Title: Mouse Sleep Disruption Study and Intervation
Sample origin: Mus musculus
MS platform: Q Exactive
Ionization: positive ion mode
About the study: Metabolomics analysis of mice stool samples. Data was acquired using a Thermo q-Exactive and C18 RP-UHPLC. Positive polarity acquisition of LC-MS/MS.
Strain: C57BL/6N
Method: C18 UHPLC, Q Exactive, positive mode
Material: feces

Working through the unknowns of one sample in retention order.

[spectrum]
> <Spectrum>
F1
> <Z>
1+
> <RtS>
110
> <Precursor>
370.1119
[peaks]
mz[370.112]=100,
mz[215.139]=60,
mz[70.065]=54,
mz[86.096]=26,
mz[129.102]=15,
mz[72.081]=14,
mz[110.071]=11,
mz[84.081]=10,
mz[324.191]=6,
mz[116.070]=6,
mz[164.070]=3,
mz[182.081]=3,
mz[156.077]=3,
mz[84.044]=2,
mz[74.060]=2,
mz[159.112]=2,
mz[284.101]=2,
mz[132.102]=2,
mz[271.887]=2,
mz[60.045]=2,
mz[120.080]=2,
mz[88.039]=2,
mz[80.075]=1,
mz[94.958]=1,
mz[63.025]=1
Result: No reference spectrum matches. Formula: undetermined. By mass alone: 116.070 C5H10NO2+, 86.096 C5H12N+, 84.081 C5H10N+, 72.081 C4H10N+, 70.065 C4H8N+. Commonly read as 86.096 (leucine or isoleucine immonium), 84.081 (lysine or pipecolate immonium), 70.065 (proline immonium), though other structures fit.

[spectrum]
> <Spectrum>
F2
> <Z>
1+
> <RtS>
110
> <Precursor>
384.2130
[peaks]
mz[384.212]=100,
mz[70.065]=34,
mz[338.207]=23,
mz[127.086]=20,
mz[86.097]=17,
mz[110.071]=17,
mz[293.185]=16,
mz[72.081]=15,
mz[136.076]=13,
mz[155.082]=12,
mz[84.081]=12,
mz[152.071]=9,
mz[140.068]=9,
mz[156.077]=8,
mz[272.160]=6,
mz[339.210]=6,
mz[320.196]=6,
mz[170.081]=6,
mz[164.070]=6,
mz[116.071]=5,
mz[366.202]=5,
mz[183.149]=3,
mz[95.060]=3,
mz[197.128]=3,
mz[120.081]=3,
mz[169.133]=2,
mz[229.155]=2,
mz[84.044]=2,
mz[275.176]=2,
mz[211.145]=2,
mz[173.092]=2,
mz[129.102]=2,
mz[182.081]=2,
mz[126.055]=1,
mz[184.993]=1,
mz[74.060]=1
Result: C18H30N3O6+; most likely C18H29N3O6 as [M+H]+. No structure assigned. (p = 0.73).
Ranked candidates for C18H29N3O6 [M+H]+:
- CCCNC(=O)C1OC1C(=O)NC(C(=O)N1CCCC1C(=O)O)C(C)CC: 19%
- something else: 81%
Peak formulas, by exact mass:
- 70.065 C4H8N+
- 72.081 C4H10N+
- 84.044 C4H6NO+
- 84.081 C5H10N+
- 86.097 C5H12N+
- 95.060 C5H7N2+
- 110.071 C5H8N3+
- 116.071 C5H10NO2+
- 120.081 C8H10N+
- 126.055 C6H8NO2+
- 127.086 C6H11N2O+
- 129.102 C6H13N2O+
- 136.076 C8H10NO+
- 152.071 C8H10NO2+
- 155.082 C7H11N2O2+
- 156.077 C6H10N3O2+
- 164.070 C9H10NO2+
- 169.133 C9H17N2O+
- 170.081 C8H12NO3+
- 173.092 C7H13N2O3+
- 182.081 C9H12NO3+
- 183.149 C10H19N2O+
- 197.128 C10H17N2O2+
- 211.145 C11H19N2O2+
- 229.155 C11H21N2O3+
- 272.160 C12H22N3O4+
- 275.176 C16H23N2O2+
- 293.185 C16H25N2O3+
- 320.196 C17H26N3O3+
- 338.207 C17H28N3O4+
- 366.202 C18H28N3O5+
- 384.212 precursor

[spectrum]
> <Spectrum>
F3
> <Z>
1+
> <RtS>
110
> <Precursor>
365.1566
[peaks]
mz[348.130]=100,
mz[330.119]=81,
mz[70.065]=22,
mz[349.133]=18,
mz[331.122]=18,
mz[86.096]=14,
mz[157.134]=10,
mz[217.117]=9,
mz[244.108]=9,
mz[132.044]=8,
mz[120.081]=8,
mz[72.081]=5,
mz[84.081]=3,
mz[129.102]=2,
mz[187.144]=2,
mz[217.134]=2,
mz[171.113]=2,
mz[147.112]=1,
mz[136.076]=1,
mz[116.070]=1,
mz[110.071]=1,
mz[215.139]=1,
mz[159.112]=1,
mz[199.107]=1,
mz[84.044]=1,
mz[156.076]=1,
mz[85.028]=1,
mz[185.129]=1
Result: Best ion formula, uncertain: C15H21N6O5+. A better scan would help confirm this. (p = 0.69).
Peak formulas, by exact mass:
- 70.065 C4H8N+
- 72.081 C4H10N+
- 86.096 C5H12N+
- 120.081 C8H10N+
- 132.044 C8H6NO+
- 157.134 C8H17N2O+
- 217.117 C9H17N2O4+
- 244.108 C13H14N3O2+
- 330.119 C15H16N5O4+
- 348.130 C15H18N5O5+

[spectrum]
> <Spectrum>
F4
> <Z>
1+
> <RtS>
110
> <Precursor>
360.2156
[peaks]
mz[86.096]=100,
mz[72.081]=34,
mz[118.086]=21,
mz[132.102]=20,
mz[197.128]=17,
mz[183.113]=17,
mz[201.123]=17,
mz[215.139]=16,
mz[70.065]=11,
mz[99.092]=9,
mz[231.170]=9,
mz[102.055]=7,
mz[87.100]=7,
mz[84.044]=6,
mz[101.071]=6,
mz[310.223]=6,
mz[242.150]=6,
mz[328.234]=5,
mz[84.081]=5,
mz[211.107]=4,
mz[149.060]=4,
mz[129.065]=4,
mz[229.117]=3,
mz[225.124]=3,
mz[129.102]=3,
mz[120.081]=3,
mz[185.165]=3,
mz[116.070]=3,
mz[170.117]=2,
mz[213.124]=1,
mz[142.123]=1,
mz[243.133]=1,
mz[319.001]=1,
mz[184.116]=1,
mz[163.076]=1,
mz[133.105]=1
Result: [M+H]+ of C16H29N3O6; a weak lead is Glu-Val-Ile, CCC(C)C(NC(=O)C(NC(=O)C(N)CCC(=O)O)C(C)C)C(=O)O or something close to it. (p = 0.52).
Ranked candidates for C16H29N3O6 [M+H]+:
- Glu-Val-Ile, CCC(C)C(NC(=O)C(NC(=O)C(N)CCC(=O)O)C(C)C)C(=O)O: 25%
- Glu-Val-Leu, CC(C)CC(NC(=O)C(NC(=O)C(N)CCC(=O)O)C(C)C)C(=O)O: 13%
- something else: 62%
Peak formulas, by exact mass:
- 70.065 C4H8N+
- 72.081 C4H10N+
- 84.044 C4H6NO+
- 84.081 C5H10N+
- 86.096 C5H12N+
- 99.092 C5H11N2+
- 101.071 C4H9N2O+
- 102.055 C4H8NO2+
- 118.086 C5H12NO2+
- 132.102 C6H14NO2+
- 149.060 C9H9O2+
- 183.113 C9H15N2O2+
- 197.128 C10H17N2O2+
- 201.123 C9H17N2O3+
- 211.107 C10H15N2O3+
- 215.139 C10H19N2O3+
- 231.170 C11H23N2O3+
- 242.150 C11H20N3O3+

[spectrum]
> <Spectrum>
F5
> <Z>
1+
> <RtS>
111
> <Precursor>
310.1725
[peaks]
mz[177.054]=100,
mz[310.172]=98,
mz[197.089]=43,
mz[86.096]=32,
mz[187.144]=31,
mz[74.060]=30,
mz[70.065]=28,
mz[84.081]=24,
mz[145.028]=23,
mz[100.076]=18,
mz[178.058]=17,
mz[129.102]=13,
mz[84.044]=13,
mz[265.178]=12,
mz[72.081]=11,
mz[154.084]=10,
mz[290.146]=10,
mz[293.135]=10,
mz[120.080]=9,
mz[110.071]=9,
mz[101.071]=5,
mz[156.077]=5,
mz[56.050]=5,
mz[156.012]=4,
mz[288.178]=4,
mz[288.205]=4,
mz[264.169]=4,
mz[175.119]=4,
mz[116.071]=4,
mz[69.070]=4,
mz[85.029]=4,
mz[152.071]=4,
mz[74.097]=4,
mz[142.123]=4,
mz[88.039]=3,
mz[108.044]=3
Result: Best ion formula, uncertain: C13H25N3NaO4+. (p = 0.59).
Peak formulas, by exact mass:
- 56.050 C3H6N+
- 70.065 C4H8N+
- 72.081 C4H10N+
- 74.060 C3H8NO+
- 84.044 C4H6NO+
- 84.081 C5H10N+
- 86.096 C5H12N+
- 100.076 C5H10NO+
- 101.071 C4H9N2O+
- 110.071 C5H8N3+
- 120.080 C8H10N+
- 129.102 C6H13N2O+
- 145.028 C9H5O2+
- 154.084 C6H13NNaO2+
- 156.077 C6H10N3O2+
- 187.144 C9H19N2O2+
- 197.089 C7H14N2NaO3+
- 264.169 C12H23N3NaO2+
- 310.172 precursor

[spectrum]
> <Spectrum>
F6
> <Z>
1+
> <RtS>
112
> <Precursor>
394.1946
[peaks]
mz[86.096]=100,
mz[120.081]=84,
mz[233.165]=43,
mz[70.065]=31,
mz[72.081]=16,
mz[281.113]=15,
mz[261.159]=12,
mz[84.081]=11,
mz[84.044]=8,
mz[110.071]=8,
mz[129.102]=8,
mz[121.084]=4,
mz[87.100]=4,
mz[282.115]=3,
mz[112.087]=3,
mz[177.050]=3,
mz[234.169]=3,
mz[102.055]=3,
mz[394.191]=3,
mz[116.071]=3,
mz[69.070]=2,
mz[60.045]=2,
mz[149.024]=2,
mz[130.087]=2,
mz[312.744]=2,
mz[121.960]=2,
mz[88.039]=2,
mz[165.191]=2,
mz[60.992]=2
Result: [M+H]+ of C19H27N3O6; a weak lead is Ile-Phe-Asp, CCC(C)C(N)C(=O)NC(Cc1ccccc1)C(=O)NC(CC(=O)O)C(=O)O or something close to it. Class: Carboxylic acids and derivatives. (p = 0.51).
Ranked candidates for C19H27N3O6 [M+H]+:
- Ile-Phe-Asp, CCC(C)C(N)C(=O)NC(Cc1ccccc1)C(=O)NC(CC(=O)O)C(=O)O: 51%
- Leu-Phe-Asp, CC(C)CC(N)C(=O)NC(Cc1ccccc1)C(=O)NC(CC(=O)O)C(=O)O: 9%
- something else: 40%
Peak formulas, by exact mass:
- 70.065 C4H8N+
- 72.081 C4H10N+
- 84.044 C4H6NO+
- 84.081 C5H10N+
- 86.096 C5H12N+
- 110.071 C5H8N3+
- 120.081 C8H10N+
- 129.102 C6H13N2O+
- 233.165 C14H21N2O+
- 261.159 C15H21N2O2+
- 281.113 C13H17N2O5+

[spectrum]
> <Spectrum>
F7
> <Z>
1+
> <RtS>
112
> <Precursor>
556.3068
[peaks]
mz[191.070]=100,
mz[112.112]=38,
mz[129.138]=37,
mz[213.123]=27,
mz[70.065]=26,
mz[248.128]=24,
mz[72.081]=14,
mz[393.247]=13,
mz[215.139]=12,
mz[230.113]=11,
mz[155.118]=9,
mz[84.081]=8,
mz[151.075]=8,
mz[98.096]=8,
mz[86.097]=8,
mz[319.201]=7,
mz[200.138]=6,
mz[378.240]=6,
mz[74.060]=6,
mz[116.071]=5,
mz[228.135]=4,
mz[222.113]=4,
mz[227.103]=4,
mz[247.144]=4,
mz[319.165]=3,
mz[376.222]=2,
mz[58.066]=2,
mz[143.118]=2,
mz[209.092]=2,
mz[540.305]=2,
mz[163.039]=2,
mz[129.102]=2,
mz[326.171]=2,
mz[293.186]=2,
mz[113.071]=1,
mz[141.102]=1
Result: C24H42N7O8+; most likely C24H41N7O8 as [M+H]+. No structure assigned. A better scan would help confirm this. (p = 0.92).
Peak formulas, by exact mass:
- 70.065 C4H8N+
- 72.081 C4H10N+
- 74.060 C3H8NO+
- 84.081 C5H10N+
- 86.097 C5H12N+
- 98.096 C6H12N+
- 112.112 C7H14N+
- 116.071 C5H10NO2+
- 129.138 C7H17N2+
- 151.075 C9H11O2+
- 155.118 C8H15N2O+
- 191.070 C11H11O3+
- 200.138 C9H18N3O2+
- 213.123 C10H17N2O3+
- 215.139 C10H19N2O3+
- 222.113 C12H16NO3+
- 228.135 C10H18N3O3+
- 248.128 C14H18NO3+
- 319.201 C18H27N2O3+

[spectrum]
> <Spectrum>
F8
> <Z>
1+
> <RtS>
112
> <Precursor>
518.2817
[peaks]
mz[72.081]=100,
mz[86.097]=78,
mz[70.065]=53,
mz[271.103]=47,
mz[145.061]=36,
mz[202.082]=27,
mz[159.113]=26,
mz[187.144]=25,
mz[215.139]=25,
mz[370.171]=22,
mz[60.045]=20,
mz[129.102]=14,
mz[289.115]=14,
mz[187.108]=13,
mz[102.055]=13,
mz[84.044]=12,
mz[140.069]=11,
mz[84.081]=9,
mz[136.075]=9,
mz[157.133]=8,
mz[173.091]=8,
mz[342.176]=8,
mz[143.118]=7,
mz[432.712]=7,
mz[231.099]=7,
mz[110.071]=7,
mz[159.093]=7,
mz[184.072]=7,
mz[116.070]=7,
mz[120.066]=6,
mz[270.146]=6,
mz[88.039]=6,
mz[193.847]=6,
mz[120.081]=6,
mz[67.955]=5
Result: C22H40N5O9+; most likely C22H39N5O9 as [M+H]+. No structure assigned. A better scan would help confirm this. (p = 0.76).
Peak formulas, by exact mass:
- 60.045 C2H6NO+
- 70.065 C4H8N+
- 72.081 C4H10N+
- 84.044 C4H6NO+
- 84.081 C5H10N+
- 86.097 C5H12N+
- 88.039 C3H6NO2+
- 102.055 C4H8NO2+
- 110.071 C5H8N3+
- 116.070 C5H10NO2+
- 120.066 C4H10NO3+
- 120.081 C8H10N+
- 129.102 C6H13N2O+
- 136.075 C8H10NO+
- 140.069 C5H8N4O+•
- 143.118 C7H15N2O+
- 145.061 C5H9N2O3+
- 157.133 C8H17N2O+
- 159.113 C7H15N2O2+
- 184.072 C7H10N3O3+
- 187.108 C8H15N2O3+
- 187.144 C9H19N2O2+
- 202.082 C7H12N3O4+
- 215.139 C10H19N2O3+
- 289.115 C10H17N4O6+
- 370.171 C15H24N5O6+
